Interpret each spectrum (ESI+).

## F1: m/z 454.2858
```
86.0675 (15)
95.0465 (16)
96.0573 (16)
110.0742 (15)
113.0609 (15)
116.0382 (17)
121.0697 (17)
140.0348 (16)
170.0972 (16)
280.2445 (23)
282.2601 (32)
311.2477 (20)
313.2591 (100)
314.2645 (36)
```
Low-mass fragments fit 170.0972 C12H12N+, 140.0348 C6H6NO3+. Eluted at 311 s.

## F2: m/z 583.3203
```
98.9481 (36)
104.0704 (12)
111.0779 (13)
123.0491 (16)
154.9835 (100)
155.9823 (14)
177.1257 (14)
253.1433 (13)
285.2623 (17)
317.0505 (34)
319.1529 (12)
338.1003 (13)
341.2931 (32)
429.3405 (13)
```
Low-mass fragments fit 104.0704 C4H10NO2+. Eluted at 340 s.

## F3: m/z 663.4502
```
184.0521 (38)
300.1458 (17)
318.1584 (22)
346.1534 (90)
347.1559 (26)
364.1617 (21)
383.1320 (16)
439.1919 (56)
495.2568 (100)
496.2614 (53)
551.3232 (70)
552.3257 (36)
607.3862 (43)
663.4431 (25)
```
Composition C42H64O4P+; not identified further. This scan alone may not settle the call. Eluted at 412 s.

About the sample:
Organism: Homo sapiens
MS platform: maXis
Study design: Cross-sectional and some longitudinal sputum samples from adult patients were profiled by untargeted LC-MS/MS to relate sputum metabolome to disease severity and microbiome. Samples were extracted with ethyl acetate/methanol and with ethanol.
Method: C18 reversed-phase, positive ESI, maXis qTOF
Material: sputum
Data set: Cross Sectional CF Sputum Samples
Keywords: cystic fibrosis, sputum
